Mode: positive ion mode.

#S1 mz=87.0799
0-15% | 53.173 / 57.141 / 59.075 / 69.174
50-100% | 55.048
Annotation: Ion formula probably C5H11O+. A better scan would help confirm this. Much of the strong signal is not assigned to this ion. Observed at 786 s.

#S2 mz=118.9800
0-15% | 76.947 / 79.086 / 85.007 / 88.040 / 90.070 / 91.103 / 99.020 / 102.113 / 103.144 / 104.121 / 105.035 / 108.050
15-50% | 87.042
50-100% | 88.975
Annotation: Reads as inorganic or metal-containing ion. A better scan would help confirm this. (p = 0.78). Observed at 786 s.

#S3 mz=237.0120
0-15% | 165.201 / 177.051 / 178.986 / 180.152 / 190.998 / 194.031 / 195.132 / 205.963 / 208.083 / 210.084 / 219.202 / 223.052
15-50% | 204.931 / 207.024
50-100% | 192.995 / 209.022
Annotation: Reads as inorganic or metal-containing ion. A better scan would help confirm this. (p = 0.78). Observed at 786 s.

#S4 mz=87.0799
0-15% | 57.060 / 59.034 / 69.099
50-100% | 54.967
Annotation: Composition C5H11O+; not identified further. A better scan would help confirm this. Much of the strong signal is not assigned to this ion. Observed at 791 s.

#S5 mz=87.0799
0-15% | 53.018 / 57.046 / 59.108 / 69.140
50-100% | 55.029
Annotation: Ion formula probably C5H11O+. A better scan would help confirm this. Much of the strong signal is not assigned to this ion. Observed at 795 s.

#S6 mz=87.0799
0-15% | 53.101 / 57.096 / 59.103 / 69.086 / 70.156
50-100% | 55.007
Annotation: Composition C5H11O+; not identified further. A better scan would help confirm this. Much of the strong signal is not assigned to this ion. Observed at 797 s.

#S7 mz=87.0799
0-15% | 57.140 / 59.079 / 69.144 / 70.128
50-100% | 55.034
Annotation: Ion formula probably C5H11O+. A better scan would help confirm this. Much of the strong signal is not assigned to this ion. Observed at 804 s.

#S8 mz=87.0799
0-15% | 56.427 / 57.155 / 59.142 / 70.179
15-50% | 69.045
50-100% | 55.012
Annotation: Ion formula probably C5H11O+. A better scan would help confirm this. Much of the strong signal is not assigned to this ion. Observed at 804 s.

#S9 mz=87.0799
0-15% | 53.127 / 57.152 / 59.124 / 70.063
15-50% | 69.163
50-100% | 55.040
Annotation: Composition C5H11O+; not identified further. A better scan would help confirm this. Much of the strong signal is not assigned to this ion. Observed at 805 s.

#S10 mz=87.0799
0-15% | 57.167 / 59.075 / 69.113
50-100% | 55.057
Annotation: Composition C5H11O+; not identified further. A better scan would help confirm this. Much of the strong signal is not assigned to this ion. Observed at 806 s.

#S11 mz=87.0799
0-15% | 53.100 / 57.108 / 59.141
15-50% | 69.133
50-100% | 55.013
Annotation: Ion formula probably C5H11O+. A better scan would help confirm this. Much of the strong signal is not assigned to this ion. Observed at 807 s.

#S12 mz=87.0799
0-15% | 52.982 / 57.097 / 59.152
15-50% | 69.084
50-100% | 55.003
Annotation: Ion formula probably C5H11O+. A better scan would help confirm this. Much of the strong signal is not assigned to this ion. Observed at 809 s.

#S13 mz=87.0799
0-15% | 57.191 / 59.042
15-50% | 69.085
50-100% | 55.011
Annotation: Ion formula probably C5H11O+. A better scan would help confirm this. Much of the strong signal is not assigned to this ion. Observed at 812 s.

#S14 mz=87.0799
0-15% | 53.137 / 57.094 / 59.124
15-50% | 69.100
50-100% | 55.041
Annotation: Ion formula probably C5H11O+. A better scan would help confirm this. Much of the strong signal is not assigned to this ion. Observed at 815 s.

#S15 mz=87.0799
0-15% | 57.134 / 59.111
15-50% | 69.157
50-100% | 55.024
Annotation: Composition C5H11O+; not identified further. A better scan would help confirm this. Much of the strong signal is not assigned to this ion. Observed at 817 s.

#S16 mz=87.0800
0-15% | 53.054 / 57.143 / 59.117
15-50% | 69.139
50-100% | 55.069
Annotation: Ion formula probably C5H11O+. Much of the strong signal is not assigned to this ion. Observed at 818 s.

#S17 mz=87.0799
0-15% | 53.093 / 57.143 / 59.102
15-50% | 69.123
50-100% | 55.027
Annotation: Composition C5H11O+; not identified further. A better scan would help confirm this. Much of the strong signal is not assigned to this ion. Observed at 823 s.

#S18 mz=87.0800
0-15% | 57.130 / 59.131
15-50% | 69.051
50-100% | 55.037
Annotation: Ion formula probably C5H11O+. A better scan would help confirm this. Much of the strong signal is not assigned to this ion. Observed at 824 s.

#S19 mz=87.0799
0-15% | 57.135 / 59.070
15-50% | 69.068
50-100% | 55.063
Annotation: Ion formula probably C5H11O+. Much of the strong signal is not assigned to this ion. Observed at 827 s.

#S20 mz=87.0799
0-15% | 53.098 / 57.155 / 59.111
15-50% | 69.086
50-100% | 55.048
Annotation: Ion formula probably C5H11O+. Much of the strong signal is not assigned to this ion. Observed at 833 s.

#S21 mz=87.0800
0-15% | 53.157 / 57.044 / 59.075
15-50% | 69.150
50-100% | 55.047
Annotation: Ion formula probably C5H11O+. Much of the strong signal is not assigned to this ion. Observed at 835 s.

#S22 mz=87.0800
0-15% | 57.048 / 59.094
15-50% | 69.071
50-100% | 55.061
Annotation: Composition C5H11O+; not identified further. A better scan would help confirm this. Much of the strong signal is not assigned to this ion. Observed at 839 s.

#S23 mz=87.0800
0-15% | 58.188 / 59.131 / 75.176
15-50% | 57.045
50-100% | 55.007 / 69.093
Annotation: Composition C5H11O+; not identified further. A better scan would help confirm this. Much of the strong signal is not assigned to this ion. Observed at 843 s.

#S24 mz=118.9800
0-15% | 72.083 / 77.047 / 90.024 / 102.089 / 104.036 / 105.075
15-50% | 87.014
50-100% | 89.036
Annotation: Reads as inorganic or metal-containing ion. A better scan would help confirm this. (p = 0.78). Observed at 843 s.

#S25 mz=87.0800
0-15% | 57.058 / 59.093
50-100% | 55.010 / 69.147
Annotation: Ion formula probably C5H11O+. A better scan would help confirm this. Much of the strong signal is not assigned to this ion. Observed at 845 s.

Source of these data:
Organism: Homo sapiens
MS platform: LTQ Orbitrap Velos (Thermo Scientific)
Preparation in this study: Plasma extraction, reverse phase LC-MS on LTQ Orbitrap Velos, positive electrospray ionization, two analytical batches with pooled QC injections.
Material: maternal plasma
Title: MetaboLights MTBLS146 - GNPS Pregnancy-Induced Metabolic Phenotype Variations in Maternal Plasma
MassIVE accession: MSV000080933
